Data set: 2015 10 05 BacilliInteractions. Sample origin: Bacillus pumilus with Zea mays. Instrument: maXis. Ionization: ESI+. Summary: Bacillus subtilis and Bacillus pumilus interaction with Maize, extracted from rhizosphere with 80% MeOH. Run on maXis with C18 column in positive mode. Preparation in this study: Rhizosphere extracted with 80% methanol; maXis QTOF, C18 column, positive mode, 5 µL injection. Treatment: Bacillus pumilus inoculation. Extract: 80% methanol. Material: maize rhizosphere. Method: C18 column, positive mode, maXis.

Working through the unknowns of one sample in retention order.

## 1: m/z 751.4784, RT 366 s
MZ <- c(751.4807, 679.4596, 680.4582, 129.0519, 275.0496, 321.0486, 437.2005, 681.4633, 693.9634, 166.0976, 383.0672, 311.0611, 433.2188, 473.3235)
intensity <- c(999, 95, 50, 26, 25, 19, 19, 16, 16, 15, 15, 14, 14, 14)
Tentative composition C36H72NaO14+. Another ion of the same compound would help confirm this.

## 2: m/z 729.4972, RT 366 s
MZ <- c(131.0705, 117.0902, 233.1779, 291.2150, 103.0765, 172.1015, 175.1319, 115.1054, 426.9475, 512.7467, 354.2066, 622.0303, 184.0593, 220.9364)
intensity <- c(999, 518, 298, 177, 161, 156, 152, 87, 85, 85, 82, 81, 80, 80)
Tentative composition C36H73O14+. Estimated probability 0.55.
Possible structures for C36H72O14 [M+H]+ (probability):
  CC(O)COC(C)COC(C)COC(C)COC(C)COC(C)COC(C)COC(C)COC(C)COC(C)COC(C)COCCC(=O)O: 22%
  none of these: 78%
Fragment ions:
  291.2150 C15H31O5+
  175.1319 C9H19O3+
  131.0705 C6H11O3+
  117.0902 C6H13O2+
  103.0765 C5H11O2+

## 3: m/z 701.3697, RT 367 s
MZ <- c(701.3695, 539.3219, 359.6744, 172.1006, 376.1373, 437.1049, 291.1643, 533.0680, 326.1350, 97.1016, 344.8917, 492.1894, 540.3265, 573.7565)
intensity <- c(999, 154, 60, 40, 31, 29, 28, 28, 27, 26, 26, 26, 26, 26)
Neutral losses: C6H10O5 to 539.3219. By mass alone: 97.1016 C7H13+.

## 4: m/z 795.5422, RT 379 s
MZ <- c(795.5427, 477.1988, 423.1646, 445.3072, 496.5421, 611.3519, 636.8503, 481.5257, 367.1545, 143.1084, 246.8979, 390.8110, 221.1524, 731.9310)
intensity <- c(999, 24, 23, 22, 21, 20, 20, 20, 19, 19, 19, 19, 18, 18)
Tentative composition C39H80NaO14+. Another ion of the same compound would help confirm this.

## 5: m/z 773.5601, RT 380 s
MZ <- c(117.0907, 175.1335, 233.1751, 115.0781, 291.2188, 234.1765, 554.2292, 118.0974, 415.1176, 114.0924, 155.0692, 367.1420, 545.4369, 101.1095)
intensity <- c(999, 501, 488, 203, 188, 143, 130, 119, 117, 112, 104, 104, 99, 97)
Tentative composition C39H81O14+. Estimated probability 0.60.
Possible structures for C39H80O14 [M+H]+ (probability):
  CC(O)COC(C)COC(C)COC(C)COC(C)COC(C)COC(C)COC(C)COC(C)COC(C)COC(C)COC(C)COC(C)CO: 39%
  none of these: 61%
Fragment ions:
  291.2188 C15H31O5+
  233.1751 C12H25O4+
  175.1335 C9H19O3+
  155.0692 C8H11O3+
  117.0907 C6H13O2+

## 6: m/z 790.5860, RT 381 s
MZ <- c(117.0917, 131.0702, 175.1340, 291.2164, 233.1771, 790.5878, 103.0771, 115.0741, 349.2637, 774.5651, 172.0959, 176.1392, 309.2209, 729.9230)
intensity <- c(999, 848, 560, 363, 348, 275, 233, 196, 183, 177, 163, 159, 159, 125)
Tentative composition C39H84NO14+. This scan alone may not settle the call. Estimated probability 0.73.
Fragment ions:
  790.5878 C39H84NO14+ precursor
  774.5651 C38H80NO14+ (loss of CH4)
  309.2209 C22H29O+
  291.2164 C15H31O5+
  175.1340 C9H19O3+
  172.0959 C8H14NO3+
  131.0702 C6H11O3+
  117.0917 C6H13O2+

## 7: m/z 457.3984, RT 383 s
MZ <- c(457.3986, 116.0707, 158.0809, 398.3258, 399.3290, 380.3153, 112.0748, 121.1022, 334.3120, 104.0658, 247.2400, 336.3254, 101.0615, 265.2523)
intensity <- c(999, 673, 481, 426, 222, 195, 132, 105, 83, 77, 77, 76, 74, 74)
Neutral losses: C3H9N to 398.3258. By mass alone: 121.1022 C9H13+, 116.0707 C5H10NO2+. Tentative formulas, best first: C26H53N2O4+ 0.26.

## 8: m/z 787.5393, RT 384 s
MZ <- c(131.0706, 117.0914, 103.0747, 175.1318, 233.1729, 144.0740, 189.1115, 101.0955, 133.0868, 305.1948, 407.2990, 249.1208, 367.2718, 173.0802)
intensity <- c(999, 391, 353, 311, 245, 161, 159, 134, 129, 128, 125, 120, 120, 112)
No confident match or formula.
